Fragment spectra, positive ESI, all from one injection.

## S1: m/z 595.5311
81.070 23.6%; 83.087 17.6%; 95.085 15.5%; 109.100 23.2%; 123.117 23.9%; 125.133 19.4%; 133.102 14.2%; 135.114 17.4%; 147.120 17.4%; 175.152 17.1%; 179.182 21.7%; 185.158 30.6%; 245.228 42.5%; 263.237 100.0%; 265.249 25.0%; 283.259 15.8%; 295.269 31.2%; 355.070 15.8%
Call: Ion formula probably C37H71O5+. This scan alone may not settle the call. Eluted at 9.9 min.

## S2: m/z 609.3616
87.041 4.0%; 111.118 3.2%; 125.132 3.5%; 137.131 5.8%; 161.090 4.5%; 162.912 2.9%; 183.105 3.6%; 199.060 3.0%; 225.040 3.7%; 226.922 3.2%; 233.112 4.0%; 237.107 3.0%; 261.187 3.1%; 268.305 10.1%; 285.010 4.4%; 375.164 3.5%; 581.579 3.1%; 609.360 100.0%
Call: Fragments with one fitting formula: 111.118 C8H15+. No formula scored well. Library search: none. Eluted at 9.9 min.

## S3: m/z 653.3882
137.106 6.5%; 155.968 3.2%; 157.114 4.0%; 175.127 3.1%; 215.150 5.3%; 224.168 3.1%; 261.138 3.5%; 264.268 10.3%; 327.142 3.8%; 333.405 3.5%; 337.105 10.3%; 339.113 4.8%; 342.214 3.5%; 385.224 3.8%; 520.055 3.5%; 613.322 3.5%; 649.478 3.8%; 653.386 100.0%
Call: No formula scored well. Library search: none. Eluted at 9.9 min.

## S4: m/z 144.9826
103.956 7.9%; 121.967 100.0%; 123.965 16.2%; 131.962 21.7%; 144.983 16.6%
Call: Likely inorganic or metal-containing ion. Estimated probability 0.80. Eluted at 9.9 min.

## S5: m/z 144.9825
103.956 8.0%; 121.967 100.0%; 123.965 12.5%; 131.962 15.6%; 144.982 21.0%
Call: Likely inorganic or metal-containing ion. Estimated probability 0.80. Eluted at 9.9 min.

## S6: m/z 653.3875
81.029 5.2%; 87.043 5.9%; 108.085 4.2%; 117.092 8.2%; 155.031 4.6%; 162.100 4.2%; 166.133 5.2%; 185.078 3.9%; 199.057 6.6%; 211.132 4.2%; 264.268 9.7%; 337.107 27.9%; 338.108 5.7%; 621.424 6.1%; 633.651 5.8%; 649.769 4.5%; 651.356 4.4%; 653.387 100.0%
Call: Fragments with one fitting formula: 117.092 C6H13O2+. No formula scored well. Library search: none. Eluted at 9.9 min.

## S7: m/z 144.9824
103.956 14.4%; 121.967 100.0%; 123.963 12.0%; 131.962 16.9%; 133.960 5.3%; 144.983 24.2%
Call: Likely inorganic or metal-containing ion. Estimated probability 0.80. Eluted at 9.9 min.

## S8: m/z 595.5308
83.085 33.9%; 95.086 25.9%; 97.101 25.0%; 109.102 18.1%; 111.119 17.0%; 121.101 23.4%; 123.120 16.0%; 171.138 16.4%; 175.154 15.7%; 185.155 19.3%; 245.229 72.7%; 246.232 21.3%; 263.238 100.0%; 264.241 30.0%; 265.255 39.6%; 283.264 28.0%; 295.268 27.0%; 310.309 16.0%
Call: Ion formula probably C37H71O5+. This scan alone may not settle the call. Eluted at 9.9 min.

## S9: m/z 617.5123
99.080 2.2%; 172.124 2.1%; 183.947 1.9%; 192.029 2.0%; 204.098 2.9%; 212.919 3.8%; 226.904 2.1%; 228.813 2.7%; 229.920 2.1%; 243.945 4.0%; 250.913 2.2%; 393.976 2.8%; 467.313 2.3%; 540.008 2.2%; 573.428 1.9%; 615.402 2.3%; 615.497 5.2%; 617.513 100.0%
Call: Ion formula probably C37H70NaO5+. This ion alone may not settle the call. Eluted at 9.9 min.

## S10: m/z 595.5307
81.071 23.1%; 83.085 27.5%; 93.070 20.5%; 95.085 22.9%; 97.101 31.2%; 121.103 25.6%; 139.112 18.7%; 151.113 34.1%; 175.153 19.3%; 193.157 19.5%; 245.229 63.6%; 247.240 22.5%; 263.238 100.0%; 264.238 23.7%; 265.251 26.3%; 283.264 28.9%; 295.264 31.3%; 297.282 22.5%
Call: Ion formula probably C37H71O5+. This scan alone may not settle the call. Eluted at 9.9 min.

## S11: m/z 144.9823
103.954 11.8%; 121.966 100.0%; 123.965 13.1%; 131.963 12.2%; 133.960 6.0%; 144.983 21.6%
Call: Likely inorganic or metal-containing ion. Estimated probability 0.80. Eluted at 10.0 min.

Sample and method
Organism: Homo sapiens
MS platform: maXis
Clinical group: rotavirus vaccine non-responder
Extract: ethanol extraction
Material: stool
Recent antibiotic use: <1 week
Dataset: CMI - UVA Fecal Metabolomics 10.11.2018
Tags: CMI, GNPS, Fecal, Metabolomics
Accession: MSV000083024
